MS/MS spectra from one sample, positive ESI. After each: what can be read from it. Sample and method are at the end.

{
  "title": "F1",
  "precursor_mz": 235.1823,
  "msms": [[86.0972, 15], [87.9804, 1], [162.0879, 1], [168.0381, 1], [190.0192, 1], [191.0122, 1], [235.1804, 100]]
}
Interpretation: C14H23N2O+; most likely C14H22N2O as [M+H]+. No structure assigned. A better scan would help confirm this. tR 586 s.
Peak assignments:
  86.0972 C5H12N+
  235.1804 C14H23N2O+ (precursor)

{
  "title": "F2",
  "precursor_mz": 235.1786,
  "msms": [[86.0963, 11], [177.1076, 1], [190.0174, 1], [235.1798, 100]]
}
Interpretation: C14H23N2O+; most likely C14H22N2O as [M+H]+. No structure assigned. A better scan would help confirm this. tR 552 s.
Peak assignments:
  86.0963 C5H12N+
  235.1798 C14H23N2O+ (precursor)

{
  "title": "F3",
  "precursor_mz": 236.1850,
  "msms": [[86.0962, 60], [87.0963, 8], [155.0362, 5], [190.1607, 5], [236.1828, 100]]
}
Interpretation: Ion formula probably C14H23N2O+. The selected precursor is its M+1 isotope peak. tR 572 s.

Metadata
Species: Homo sapiens
MS platform: maXis
Preparation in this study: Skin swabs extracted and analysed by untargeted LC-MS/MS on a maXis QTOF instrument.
Clinical group: psoriasis
Material: skin swab
Project: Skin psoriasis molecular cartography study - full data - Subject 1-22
